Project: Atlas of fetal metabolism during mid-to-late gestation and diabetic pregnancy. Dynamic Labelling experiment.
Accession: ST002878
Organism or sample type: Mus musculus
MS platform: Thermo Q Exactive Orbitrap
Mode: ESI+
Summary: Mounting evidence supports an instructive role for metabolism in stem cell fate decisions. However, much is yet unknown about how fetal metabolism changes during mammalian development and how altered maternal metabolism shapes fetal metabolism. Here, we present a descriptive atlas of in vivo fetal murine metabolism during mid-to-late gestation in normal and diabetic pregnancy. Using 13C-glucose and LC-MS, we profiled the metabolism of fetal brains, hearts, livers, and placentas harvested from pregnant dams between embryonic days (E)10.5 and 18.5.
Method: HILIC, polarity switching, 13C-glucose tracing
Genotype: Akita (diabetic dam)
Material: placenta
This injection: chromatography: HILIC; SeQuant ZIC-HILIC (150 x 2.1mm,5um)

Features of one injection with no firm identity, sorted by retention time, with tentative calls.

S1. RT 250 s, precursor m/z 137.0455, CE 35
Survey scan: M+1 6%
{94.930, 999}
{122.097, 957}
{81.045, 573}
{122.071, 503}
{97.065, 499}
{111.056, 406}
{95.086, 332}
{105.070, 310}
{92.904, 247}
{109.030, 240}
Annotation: Tentative composition C5H5N4O+. Much of the strong signal is not assigned to this ion.

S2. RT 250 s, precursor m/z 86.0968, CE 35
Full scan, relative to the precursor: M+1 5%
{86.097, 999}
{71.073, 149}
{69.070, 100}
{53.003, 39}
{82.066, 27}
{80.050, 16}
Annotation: Neutral losses: NH3 to 69.070. Tentative composition C5H12N+. Estimated probability 0.82.
Possible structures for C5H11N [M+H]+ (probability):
10% Piperidine, C1CCNCC1
4% 3-methylbut-3-en-2-amine, C=C(C)C(C)N
86% not listed

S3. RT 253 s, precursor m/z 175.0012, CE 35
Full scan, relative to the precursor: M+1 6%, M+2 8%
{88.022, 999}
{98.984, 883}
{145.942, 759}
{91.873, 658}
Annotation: Reads as inorganic or metal-containing ion. Estimated probability 0.65.
